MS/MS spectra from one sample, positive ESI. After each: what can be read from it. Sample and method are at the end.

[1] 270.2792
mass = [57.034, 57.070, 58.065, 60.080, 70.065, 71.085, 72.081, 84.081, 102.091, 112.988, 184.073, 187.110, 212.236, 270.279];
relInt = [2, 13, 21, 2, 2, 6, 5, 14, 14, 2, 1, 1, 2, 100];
ion = ["C3H5O+", "C4H9+", "C3H8N+", "", "C4H8N+", "C5H11+", "C4H10N+", "C5H10N+", "C5H12NO+", "", "", "", "C14H30N+", "C17H36NO+ precursor"]
-> C17H36NO+; most likely C17H36NO as [M]+. No structure assigned. Observed at 216 s.
Structure candidates for C17H36NO [M]+, most likely first: dodecyl-[(E)-3-hydroxyprop-1-enyl]-dimethylazanium, CCCCCCCCCCCC[N+](C)(C)C=CCO: 27% | dodecyl-dimethyl-(oxiran-2-ylmethyl)azanium, CCCCCCCCCCCC[N+](C)(C)CC1CO1: 10% | dodecyl-dimethyl-(2-oxopropyl)azanium, CCCCCCCCCCCC[N+](C)(C)CC(C)=O: 4% | something else: 59%

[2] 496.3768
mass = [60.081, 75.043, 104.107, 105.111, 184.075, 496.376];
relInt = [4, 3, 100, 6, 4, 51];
ion = ["C3H10N+", "", "C5H14NO+", "", "", "C25H55NO6P+ precursor"]
-> Probably LPC O-17:0, C25H54NO6P, as [M+H]+. Observed at 228 s.

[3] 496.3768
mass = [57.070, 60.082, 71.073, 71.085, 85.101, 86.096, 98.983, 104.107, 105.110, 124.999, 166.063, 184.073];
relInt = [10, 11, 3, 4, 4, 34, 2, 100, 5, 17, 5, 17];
ion = ["C4H9+", "C3H10N+", "", "C5H11+", "", "C5H12N+", "", "C5H14NO+", "", "C2H6O4P+", "C5H13NO3P+", "C5H15NO4P+"]
-> A weak lead: LPC O-17:0, C25H54NO6P, [M+H]+. Observed at 236 s.

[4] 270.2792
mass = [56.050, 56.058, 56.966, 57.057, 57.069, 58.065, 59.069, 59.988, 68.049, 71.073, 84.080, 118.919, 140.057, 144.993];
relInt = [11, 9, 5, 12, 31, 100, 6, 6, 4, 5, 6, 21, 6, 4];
ion = ["C3H6N+", "", "", "", "C4H9+", "C3H8N+", "", "", "", "", "", "", "", ""]
-> C17H36NO+; most likely C17H36NO as [M]+. No structure assigned. A better scan would help confirm this. Observed at 210 s.
Structure candidates for C17H36NO [M]+, most likely first: dodecyl-[(E)-3-hydroxyprop-1-enyl]-dimethylazanium, CCCCCCCCCCCC[N+](C)(C)C=CCO: 24% | dodecyl-dimethyl-(oxiran-2-ylmethyl)azanium, CCCCCCCCCCCC[N+](C)(C)CC1CO1: 9% | dodecyl-dimethyl-(2-oxopropyl)azanium, CCCCCCCCCCCC[N+](C)(C)CC(C)=O: 3% | something else: 64%

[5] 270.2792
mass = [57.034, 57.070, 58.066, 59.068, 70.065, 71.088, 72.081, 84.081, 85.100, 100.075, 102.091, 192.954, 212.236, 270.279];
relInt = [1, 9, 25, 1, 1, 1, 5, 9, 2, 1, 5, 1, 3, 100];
ion = ["C3H5O+", "C4H9+", "C3H8N+", "", "C4H8N+", "", "C4H10N+", "C5H10N+", "", "", "C5H12NO+", "", "", "C17H36NO+ precursor"]
-> C17H36NO+; most likely C17H36NO as [M]+. No structure assigned. Observed at 220 s.
Structure candidates for C17H36NO [M]+, most likely first: dodecyl-[(E)-3-hydroxyprop-1-enyl]-dimethylazanium, CCCCCCCCCCCC[N+](C)(C)C=CCO: 27% | dodecyl-dimethyl-(oxiran-2-ylmethyl)azanium, CCCCCCCCCCCC[N+](C)(C)CC1CO1: 10% | dodecyl-dimethyl-(2-oxopropyl)azanium, CCCCCCCCCCCC[N+](C)(C)CC(C)=O: 4% | something else: 59%

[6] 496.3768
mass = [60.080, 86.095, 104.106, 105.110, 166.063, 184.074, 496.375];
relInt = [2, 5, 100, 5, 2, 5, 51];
ion = ["", "", "C5H14NO+", "", "", "C5H15NO4P+", "C25H55NO6P+ precursor"]
-> Probably LPC O-17:0, C25H54NO6P, as [M+H]+. Observed at 236 s.

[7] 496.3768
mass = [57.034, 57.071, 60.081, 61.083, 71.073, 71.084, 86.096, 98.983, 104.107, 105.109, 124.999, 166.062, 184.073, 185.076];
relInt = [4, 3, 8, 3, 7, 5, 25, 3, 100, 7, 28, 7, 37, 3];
ion = ["", "", "C3H10N+", "", "", "", "C5H12N+", "", "C5H14NO+", "", "C2H6O4P+", "C5H13NO3P+", "C5H15NO4P+", ""]
-> A weak lead: LPC O-17:0, C25H54NO6P, [M+H]+. Observed at 232 s.

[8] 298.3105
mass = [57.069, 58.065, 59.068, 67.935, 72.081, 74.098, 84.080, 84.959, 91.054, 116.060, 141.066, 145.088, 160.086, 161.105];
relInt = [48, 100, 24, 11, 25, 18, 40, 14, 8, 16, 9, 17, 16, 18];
ion = ["C4H9+", "C3H8N+", "", "", "C4H10N+", "", "C5H10N+", "", "", "", "", "", "", ""]
-> C19H40NO+; most likely C19H39NO as [M+H]+. No structure assigned. A better scan would help confirm this. Observed at 231 s.
Structure candidates for C19H39NO [M+H]+, most likely first: Tridemorph, CCCCCCCCCCCCCN1CC(C)OC(C)C1: 14% | something else: 86%

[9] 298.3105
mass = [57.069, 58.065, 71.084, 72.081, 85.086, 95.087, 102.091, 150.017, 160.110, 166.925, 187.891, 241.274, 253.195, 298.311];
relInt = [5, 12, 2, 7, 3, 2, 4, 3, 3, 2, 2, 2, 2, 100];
ion = ["C4H9+", "C3H8N+", "", "C4H10N+", "", "", "C5H12NO+", "", "", "", "", "", "", "C19H40NO+ precursor"]
-> C19H40NO+; most likely C19H39NO as [M+H]+. No structure assigned. Observed at 242 s.

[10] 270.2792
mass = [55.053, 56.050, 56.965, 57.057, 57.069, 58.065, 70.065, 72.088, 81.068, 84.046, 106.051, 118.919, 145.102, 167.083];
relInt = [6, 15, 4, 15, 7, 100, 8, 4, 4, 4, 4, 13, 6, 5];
ion = ["C4H7+", "C3H6N+", "", "", "", "C3H8N+", "C4H8N+", "", "", "", "", "", "", ""]
-> Best ion formula, uncertain: C17H36NO+. Observed at 219 s.

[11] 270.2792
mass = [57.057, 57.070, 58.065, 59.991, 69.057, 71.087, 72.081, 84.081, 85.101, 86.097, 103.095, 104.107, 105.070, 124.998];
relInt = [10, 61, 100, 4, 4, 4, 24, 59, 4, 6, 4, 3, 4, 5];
ion = ["", "C4H9+", "C3H8N+", "", "", "", "C4H10N+", "C5H10N+", "", "C5H12N+", "", "", "", ""]
-> C17H36NO+; most likely C17H36NO as [M]+. No structure assigned. Observed at 212 s.
Structure candidates for C17H36NO [M]+, most likely first: dodecyl-[(E)-3-hydroxyprop-1-enyl]-dimethylazanium, CCCCCCCCCCCC[N+](C)(C)C=CCO: 27% | dodecyl-dimethyl-(oxiran-2-ylmethyl)azanium, CCCCCCCCCCCC[N+](C)(C)CC1CO1: 10% | dodecyl-dimethyl-(2-oxopropyl)azanium, CCCCCCCCCCCC[N+](C)(C)CC(C)=O: 4% | something else: 59%

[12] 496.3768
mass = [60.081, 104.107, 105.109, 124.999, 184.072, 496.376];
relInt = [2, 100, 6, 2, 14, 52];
ion = ["", "C5H14NO+", "", "", "C5H15NO4P+", "C25H55NO6P+ precursor"]
-> Probably LPC O-17:0, C25H54NO6P, as [M+H]+. Observed at 249 s.

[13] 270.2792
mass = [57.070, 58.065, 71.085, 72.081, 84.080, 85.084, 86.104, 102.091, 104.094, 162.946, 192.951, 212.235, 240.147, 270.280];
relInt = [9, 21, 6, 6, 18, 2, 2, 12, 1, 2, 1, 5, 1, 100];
ion = ["C4H9+", "C3H8N+", "C5H11+", "C4H10N+", "C5H10N+", "", "", "C5H12NO+", "", "", "", "", "", "C17H36NO+ precursor"]
-> C17H36NO+; most likely C17H36NO as [M]+. No structure assigned. Observed at 217 s.
Structure candidates for C17H36NO [M]+, most likely first: dodecyl-[(E)-3-hydroxyprop-1-enyl]-dimethylazanium, CCCCCCCCCCCC[N+](C)(C)C=CCO: 27% | dodecyl-dimethyl-(oxiran-2-ylmethyl)azanium, CCCCCCCCCCCC[N+](C)(C)CC1CO1: 10% | dodecyl-dimethyl-(2-oxopropyl)azanium, CCCCCCCCCCCC[N+](C)(C)CC(C)=O: 4% | something else: 59%

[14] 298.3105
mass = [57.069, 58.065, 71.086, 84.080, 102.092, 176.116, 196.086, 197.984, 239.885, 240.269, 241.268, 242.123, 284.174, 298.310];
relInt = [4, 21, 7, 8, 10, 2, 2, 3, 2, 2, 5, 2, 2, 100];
ion = ["C4H9+", "C3H8N+", "C5H11+", "", "C5H12NO+", "", "", "", "", "C16H34N+", "", "", "", "C19H40NO+ precursor"]
-> The ion is C19H40NO+. A better scan would help confirm this. Observed at 248 s.
Structure candidates for C19H40NO [M]+, most likely first: dimethyl-(oxiran-2-ylmethyl)-tetradecylazanium, CCCCCCCCCCCCCC[N+](C)(C)CC1CO1: 12% | something else: 88%

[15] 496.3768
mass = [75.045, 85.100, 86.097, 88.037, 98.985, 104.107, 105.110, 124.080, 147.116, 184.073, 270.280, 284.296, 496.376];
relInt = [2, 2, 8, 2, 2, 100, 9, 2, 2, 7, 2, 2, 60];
ion = ["", "", "C5H12N+", "", "", "C5H14NO+", "", "", "", "C5H15NO4P+", "", "", "C25H55NO6P+ precursor"]
-> Probably LPC O-17:0, C25H54NO6P, as [M+H]+. Observed at 226 s.

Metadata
Organism: Tunicata
MS platform: 6545 Q-TOF LC/MS
Preparation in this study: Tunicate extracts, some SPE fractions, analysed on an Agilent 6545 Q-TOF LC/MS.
Material: tunicate
Method: Agilent 6545 Q-TOF LC/MS
Data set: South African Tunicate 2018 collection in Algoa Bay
